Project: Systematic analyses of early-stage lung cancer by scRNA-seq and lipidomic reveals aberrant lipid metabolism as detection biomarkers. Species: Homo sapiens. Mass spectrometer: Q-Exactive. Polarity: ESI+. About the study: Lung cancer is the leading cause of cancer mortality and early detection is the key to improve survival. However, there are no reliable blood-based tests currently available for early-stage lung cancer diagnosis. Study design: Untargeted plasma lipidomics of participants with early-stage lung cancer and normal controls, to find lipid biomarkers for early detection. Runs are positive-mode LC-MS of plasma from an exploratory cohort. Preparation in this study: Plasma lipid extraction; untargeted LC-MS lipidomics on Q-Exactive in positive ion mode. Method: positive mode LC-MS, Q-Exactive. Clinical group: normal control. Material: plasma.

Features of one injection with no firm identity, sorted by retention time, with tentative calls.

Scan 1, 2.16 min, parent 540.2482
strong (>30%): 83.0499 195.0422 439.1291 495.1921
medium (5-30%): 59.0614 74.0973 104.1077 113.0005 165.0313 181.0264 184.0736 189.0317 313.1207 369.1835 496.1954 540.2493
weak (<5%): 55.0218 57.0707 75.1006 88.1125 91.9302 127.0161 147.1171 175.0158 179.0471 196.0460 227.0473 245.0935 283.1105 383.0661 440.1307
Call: Mass differences fit C2H7N to 495.1921. Fragments with one fitting formula: 104.1077 C5H14NO+, 74.0973 C4H12N+, 59.0614 C2H7N2+. No confident formula. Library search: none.

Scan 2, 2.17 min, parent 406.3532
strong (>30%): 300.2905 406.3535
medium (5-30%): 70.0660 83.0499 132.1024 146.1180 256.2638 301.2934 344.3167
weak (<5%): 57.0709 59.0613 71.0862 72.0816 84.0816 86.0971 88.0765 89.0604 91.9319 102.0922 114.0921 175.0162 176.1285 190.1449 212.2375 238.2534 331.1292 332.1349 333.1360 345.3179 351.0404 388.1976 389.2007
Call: Tentatively CCCCCCCCCCCCN(CCOCCO)CCOCCOCCO or a related isomer (C22H47NO5, [M+H]+). Class: Organonitrogen compounds.
Assigned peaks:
  406.3535: C22H48NO5+ (precursor)
  344.3167: C20H42NO3+ (loss of C2H6O2)
  300.2905: C18H38NO2+
  256.2638: C16H34NO+
  212.2375: C14H30N+
  146.1180: C7H16NO2+
  132.1024: C6H14NO2+
  114.0921: C6H12NO+
  88.0765: C4H10NO+
  86.0971: C5H12N+
  84.0816: C5H10N+
  83.0499: C5H7O+
  72.0816: C4H10N+
  71.0862: C5H11+
  70.0660: C4H8N+
  57.0709: C4H9+
Ranked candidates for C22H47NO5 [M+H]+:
  CCCCCCCCCCCCN(CCOCCO)CCOCCOCCO 0.68
  CCCCCCCCCCCCN(CCO)CCOCCOCCOCCO 0.03
  other 0.29

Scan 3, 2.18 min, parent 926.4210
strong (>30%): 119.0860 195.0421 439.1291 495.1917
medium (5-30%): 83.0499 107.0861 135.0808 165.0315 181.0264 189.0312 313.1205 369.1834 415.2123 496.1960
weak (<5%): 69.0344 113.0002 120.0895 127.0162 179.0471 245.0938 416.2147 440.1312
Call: Fragments with one fitting formula: 119.0860 C9H11+, 107.0861 C8H11+. No confident formula. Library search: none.

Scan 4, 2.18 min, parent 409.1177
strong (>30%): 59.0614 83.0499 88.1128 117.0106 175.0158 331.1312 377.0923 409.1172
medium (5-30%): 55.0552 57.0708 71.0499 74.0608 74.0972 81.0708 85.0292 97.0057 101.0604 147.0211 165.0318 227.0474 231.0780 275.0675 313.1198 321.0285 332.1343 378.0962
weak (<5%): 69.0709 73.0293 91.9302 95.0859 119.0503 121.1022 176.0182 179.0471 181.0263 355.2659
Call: Mass differences fit CH4O to 377.0923. Fragments with one fitting formula: 88.1128 C5H14N+, 85.0292 C4H5O2+, 81.0708 C6H9+, 74.0972 C4H12N+, 74.0608 C3H8NO+, 59.0614 C2H7N2+, 57.0708 C4H9+, 55.0552 C4H7+. Tentative formulas, best first: C20H18ClN6O2+ (94% of fragment height). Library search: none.

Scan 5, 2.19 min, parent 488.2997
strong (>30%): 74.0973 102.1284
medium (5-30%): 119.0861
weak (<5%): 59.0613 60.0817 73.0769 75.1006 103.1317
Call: Fragments with one fitting formula: 119.0861 C9H11+, 102.1284 C6H16N+, 74.0973 C4H12N+. No confident formula. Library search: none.

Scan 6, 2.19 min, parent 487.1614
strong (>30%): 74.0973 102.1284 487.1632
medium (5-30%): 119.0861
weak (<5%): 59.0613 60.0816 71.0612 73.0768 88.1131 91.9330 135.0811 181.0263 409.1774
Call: Ion formula probably C20H34NaO8P2+. This ion alone may not settle the call.

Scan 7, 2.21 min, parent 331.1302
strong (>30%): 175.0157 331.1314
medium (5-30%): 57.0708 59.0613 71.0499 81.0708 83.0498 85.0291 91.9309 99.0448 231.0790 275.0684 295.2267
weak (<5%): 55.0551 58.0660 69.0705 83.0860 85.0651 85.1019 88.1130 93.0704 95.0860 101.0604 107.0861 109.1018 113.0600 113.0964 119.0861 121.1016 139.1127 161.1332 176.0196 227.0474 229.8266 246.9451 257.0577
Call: Ion formula probably C12H24N2NaO5S+. The call may need more than this one scan.
Assigned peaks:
  331.1314: C12H24N2NaO5S+ (precursor)
  275.0684: C8H16N2NaO5S+ (loss of C4H8)
  231.0790: C7H16N2NaO3S+
  227.0474: C7H12N2NaO3S+
  99.0448: C5H7O2+
  95.0860: C7H11+
  85.0291: C4H5O2+
  83.0498: C5H7O+
  81.0708: C6H9+
  71.0499: C4H7O+
  59.0613: C2H7N2+
  57.0708: C4H9+

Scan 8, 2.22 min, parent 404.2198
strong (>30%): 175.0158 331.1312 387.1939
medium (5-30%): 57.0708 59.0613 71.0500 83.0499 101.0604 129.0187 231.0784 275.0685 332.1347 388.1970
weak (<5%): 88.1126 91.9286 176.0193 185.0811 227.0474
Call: Likely metal adduct ion.

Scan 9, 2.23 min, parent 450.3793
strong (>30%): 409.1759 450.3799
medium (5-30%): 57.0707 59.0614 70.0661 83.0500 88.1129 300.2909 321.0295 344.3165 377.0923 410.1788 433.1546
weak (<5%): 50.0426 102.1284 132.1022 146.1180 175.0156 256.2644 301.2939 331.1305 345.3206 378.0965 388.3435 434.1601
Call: Ion formula probably C24H52NO6+. Much of the strong signal is not assigned to this ion.

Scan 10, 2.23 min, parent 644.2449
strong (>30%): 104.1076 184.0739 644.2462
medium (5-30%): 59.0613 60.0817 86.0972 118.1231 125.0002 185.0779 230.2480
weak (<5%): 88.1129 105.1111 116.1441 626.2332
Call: Fragments with one fitting formula: 118.1231 C6H16NO+, 104.1076 C5H14NO+, 86.0972 C5H12N+, 60.0817 C3H10N+, 59.0613 C2H7N2+. Possible markers: 104.1076 (choline). No confident formula. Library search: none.

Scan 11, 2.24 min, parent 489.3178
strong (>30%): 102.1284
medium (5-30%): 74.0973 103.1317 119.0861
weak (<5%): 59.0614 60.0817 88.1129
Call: Fragments with one fitting formula: 119.0861 C9H11+, 102.1284 C6H16N+, 74.0973 C4H12N+. Tentative formulas, best first: C24H45N2O8+ (83% of fragment height). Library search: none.

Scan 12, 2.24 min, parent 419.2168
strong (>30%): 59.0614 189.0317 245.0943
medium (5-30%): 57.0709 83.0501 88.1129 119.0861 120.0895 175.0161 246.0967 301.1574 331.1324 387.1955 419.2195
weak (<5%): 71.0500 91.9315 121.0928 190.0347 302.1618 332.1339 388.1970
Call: Fragments with one fitting formula: 119.0861 C9H11+, 88.1129 C5H14N+, 83.0501 C5H7O+, 59.0614 C2H7N2+, 57.0709 C4H9+. Tentative formulas, best first: C22H31N2O6+ (86% of fragment height). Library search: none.

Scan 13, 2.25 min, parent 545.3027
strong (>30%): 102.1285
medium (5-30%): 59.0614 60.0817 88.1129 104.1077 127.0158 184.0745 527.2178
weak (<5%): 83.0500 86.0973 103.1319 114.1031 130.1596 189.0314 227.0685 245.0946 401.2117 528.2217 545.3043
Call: Fragments with one fitting formula: 104.1077 C5H14NO+, 102.1285 C6H16N+, 88.1129 C5H14N+, 60.0817 C3H10N+, 59.0614 C2H7N2+. No confident formula. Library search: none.

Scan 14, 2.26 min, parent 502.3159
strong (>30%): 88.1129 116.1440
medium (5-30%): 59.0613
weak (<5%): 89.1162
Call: Fragments with one fitting formula: 116.1440 C7H18N+, 88.1129 C5H14N+, 59.0613 C2H7N2+. No confident formula. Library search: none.

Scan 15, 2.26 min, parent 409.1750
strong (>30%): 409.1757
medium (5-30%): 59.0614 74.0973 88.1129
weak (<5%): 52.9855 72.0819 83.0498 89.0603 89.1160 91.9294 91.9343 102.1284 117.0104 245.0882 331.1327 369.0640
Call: Fragments with one fitting formula: 102.1284 C6H16N+, 88.1129 C5H14N+, 74.0973 C4H12N+, 59.0614 C2H7N2+. No confident formula. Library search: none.

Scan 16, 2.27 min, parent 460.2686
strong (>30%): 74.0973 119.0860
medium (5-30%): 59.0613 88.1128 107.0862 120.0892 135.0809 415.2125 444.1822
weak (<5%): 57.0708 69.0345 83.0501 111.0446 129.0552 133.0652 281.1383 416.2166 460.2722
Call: Mass differences fit C2H7N to 415.2125. Fragments with one fitting formula: 119.0860 C9H11+, 107.0862 C8H11+, 88.1128 C5H14N+, 74.0973 C4H12N+, 59.0613 C2H7N2+. No confident formula. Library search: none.
